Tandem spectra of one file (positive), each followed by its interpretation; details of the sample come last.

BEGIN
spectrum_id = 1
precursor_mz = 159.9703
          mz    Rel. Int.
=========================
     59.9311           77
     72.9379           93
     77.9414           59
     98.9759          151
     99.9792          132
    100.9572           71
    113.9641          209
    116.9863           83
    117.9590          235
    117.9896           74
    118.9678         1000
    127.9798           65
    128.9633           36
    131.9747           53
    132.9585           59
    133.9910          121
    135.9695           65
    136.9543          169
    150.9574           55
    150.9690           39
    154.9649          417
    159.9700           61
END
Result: Reads as inorganic or metal-containing ion. Confidence 0.80. Elutes at 7.8 min.

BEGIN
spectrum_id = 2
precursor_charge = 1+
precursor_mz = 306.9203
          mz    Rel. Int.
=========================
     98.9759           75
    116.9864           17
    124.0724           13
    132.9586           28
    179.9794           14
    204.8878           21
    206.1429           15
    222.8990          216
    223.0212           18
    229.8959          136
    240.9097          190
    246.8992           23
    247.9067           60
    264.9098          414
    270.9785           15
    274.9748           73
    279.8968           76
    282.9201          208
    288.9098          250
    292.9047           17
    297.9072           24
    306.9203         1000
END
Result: Reads as inorganic or metal-containing ion. Confidence 0.80. Elutes at 7.8 min.

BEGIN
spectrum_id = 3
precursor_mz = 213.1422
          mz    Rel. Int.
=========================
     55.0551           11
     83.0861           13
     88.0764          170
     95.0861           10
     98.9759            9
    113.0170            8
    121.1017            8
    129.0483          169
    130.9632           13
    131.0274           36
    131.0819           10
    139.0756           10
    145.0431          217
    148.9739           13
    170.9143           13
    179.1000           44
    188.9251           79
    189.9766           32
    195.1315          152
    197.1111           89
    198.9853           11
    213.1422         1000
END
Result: Precursor loses H2O to 195.1315. Low-mass fragments fit 83.0861 C6H11+, 55.0551 C4H7+. Elutes at 7.8 min.

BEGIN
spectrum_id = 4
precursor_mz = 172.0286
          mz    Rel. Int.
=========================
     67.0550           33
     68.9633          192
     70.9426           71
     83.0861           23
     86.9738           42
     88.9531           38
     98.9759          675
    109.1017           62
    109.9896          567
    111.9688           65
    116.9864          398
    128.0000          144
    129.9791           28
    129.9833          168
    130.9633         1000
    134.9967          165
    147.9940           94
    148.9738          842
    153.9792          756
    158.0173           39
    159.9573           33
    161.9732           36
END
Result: Reads as inorganic or metal-containing ion. Confidence 0.80. Elutes at 7.8 min.

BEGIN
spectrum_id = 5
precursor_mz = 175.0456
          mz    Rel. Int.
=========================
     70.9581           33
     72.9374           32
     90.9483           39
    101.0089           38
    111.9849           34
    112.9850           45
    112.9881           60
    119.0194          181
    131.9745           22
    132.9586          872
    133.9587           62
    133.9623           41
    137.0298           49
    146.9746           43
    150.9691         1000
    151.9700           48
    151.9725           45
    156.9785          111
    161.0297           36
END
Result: Reads as inorganic or metal-containing ion. Confidence 0.80. Elutes at 7.8 min.

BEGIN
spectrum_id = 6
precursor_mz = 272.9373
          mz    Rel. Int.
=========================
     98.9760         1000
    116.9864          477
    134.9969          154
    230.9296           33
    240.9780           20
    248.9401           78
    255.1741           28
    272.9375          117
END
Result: Reads as inorganic or metal-containing ion. Confidence 0.80. Elutes at 7.8 min.

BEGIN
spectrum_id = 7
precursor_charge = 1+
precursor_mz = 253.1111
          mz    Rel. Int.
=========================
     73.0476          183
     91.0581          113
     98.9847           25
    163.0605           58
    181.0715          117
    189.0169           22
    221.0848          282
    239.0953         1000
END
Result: Candidate ion formulas, none certain: C10H21O5S+ 0.54. Top candidate: [M+H]+ of C10H20O5S. If C10H21O5S+: main product ions: 239.0953 C9H19O5S+, 221.0848 C9H17O4S+, 163.0605 C6H11O5+, 91.0581 C4H11S+. Precursor loses CH4O to 221.0848, C6H10O5 to 91.0581. Elutes at 7.8 min.

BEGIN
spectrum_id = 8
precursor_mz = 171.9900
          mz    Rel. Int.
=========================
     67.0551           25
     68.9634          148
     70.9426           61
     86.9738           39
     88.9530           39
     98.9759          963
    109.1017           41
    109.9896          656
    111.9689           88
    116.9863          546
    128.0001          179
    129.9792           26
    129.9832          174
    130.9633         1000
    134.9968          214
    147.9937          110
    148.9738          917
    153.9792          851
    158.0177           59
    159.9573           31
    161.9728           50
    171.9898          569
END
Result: Reads as inorganic or metal-containing ion. Confidence 0.80. Elutes at 7.8 min.

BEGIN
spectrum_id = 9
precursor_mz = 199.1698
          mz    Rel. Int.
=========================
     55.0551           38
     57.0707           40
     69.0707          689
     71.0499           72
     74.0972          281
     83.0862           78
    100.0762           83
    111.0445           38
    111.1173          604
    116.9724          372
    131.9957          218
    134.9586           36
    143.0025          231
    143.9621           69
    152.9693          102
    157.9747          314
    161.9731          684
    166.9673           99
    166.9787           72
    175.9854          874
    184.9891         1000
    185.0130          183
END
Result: Ion formula C12H23O2+; adduct and structure open. Much of the strong signal is not assigned to this ion. Elutes at 7.8 min.

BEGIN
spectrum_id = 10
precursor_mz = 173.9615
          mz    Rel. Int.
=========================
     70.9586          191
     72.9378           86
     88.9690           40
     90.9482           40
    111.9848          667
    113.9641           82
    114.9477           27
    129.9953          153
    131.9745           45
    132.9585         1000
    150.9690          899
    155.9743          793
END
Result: Reads as inorganic or metal-containing ion. Confidence 0.80. Elutes at 7.8 min.

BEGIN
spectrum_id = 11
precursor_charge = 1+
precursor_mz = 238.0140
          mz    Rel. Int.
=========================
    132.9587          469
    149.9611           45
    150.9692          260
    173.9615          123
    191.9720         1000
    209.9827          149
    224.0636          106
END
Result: Reads as inorganic or metal-containing ion. Confidence 0.80. Elutes at 7.8 min.

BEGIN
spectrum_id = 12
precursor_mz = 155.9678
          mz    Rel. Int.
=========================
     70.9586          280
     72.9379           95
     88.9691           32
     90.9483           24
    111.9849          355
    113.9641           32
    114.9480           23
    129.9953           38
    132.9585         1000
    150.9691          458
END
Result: Reads as inorganic or metal-containing ion. Confidence 0.80. Elutes at 7.9 min.

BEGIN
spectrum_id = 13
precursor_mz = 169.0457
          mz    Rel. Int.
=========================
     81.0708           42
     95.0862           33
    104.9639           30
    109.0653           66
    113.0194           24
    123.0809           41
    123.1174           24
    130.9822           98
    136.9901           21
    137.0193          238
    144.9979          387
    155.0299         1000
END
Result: Precursor loses CH4O to 137.0193. Elutes at 7.9 min.

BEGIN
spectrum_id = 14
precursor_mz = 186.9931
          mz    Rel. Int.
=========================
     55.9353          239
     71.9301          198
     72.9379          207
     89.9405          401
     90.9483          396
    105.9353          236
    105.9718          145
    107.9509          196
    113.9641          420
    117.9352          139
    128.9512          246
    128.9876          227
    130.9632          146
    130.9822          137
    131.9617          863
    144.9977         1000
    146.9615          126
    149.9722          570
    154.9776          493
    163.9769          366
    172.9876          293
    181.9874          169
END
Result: Reads as inorganic or metal-containing ion. Confidence 0.80. Elutes at 8.0 min.

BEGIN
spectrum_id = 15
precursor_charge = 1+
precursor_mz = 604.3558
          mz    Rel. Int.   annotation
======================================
     69.0344          124     C4H5O+
     69.8949           77
     87.0447          682    C4H7O2+
     89.0604         1000    C4H9O2+
     99.0444          162    C5H7O2+
    111.0447           91    C6H7O2+
    121.0652           91     C8H9O+
    131.0707          107   C6H11O3+
    133.0862          592   C6H13O3+
    155.0705          329   C8H11O3+
    163.0757           78  C10H11O2+
    173.0815           71   C8H13O4+
    177.1279          827   C12H17O+
    195.1225           79
    207.1019          633  C12H15O3+
    220.0040           71
    263.1647          777  C16H23O3+
    344.0170           71
    396.8687           67
    547.0247           69
    579.5948           77
    587.3278          252 C26H51O14+ (NH3 lost)
END
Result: Tentative composition C26H54NO14+. Confidence 0.66. Elutes at 8.0 min.

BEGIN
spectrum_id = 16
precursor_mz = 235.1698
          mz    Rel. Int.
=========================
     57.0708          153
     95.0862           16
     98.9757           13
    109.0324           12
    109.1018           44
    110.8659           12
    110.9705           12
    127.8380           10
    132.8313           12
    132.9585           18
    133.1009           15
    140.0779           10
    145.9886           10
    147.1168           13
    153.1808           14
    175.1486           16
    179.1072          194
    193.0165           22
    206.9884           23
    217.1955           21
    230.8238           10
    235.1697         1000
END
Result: Precursor loses C4H8 to 179.1072. Low-mass fragments fit 109.1018 C8H13+, 95.0862 C7H11+. Elutes at 8.0 min.

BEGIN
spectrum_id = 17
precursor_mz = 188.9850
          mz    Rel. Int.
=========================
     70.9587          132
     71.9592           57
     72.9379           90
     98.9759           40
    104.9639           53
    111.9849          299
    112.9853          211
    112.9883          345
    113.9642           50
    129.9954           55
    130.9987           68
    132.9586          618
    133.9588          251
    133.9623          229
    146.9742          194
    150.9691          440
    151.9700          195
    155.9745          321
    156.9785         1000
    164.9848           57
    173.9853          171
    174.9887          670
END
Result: Reads as inorganic or metal-containing ion. Confidence 0.80. Elutes at 8.0 min.

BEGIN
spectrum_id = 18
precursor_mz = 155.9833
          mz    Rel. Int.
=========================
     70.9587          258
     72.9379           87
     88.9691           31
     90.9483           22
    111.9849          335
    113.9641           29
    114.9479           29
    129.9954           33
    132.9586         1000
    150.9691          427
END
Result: Reads as inorganic or metal-containing ion. Confidence 0.80. Elutes at 8.1 min.

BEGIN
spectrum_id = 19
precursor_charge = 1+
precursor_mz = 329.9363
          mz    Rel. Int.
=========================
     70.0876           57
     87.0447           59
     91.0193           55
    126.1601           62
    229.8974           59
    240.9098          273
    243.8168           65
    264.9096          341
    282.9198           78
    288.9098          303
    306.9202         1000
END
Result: Reads as inorganic or metal-containing ion. Confidence 0.80. Elutes at 8.1 min.

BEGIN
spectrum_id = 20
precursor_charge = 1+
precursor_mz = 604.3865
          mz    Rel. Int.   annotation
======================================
     66.9760           50
     87.0447          707    C4H7O2+
     89.0605          135
    121.0655          221     C8H9O+
    123.0999           62
    133.0860           72
    140.9791           67
    163.0762          123  C10H11O2+
    174.8013           52
    177.1278          899   C12H17O+
    207.1019          763  C12H15O3+
    219.1380          144  C14H19O2+
    263.1646         1000  C16H23O3+
    270.7048           60
    272.9794           60
    332.2604           63 C21H34NO2+
    335.0031           66
    477.1535           66
    532.6640           74
END
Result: Likely Cc1cc(CCC(=O)OCCOCCOCCOC(=O)CCc2cc(C)c(O)c(C(C)(C)C)c2)cc(C(C)(C)C)c1O (C34H50O8, [M+NH4]+). Likely class: Benzene and substituted derivatives. Confidence 0.71. Elutes at 8.2 min.
Possible structures for C34H50O8 [M+NH4]+ (probability): Cc1cc(CCC(=O)OCCOCCOCCOC(=O)CCc2cc(C)c(O)c(C(C)(C)C)c2)cc(C(C)(C)C)c1O (0.71) | not listed (0.29)

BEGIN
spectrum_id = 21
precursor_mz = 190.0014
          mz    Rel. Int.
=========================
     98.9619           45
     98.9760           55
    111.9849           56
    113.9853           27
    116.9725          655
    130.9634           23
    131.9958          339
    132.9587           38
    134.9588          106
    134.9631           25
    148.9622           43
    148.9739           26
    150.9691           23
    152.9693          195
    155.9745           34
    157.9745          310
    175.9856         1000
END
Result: Reads as inorganic or metal-containing ion. Confidence 0.80. Elutes at 8.2 min.

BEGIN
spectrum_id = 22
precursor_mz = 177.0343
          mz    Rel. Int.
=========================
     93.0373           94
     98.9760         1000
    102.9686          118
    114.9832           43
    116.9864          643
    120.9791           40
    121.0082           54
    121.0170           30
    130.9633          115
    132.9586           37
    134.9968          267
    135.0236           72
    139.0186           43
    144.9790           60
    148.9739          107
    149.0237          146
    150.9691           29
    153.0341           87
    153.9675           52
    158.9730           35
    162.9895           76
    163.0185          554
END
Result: Probably not a sample metabolite as such: calcium adduct ion, CaC7H9N2O+. Confidence 0.73. Elutes at 8.3 min.

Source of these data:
MS platform: Q Exactive
Run type: blank
Data set: Tiny Earth JGI strains Batch 1
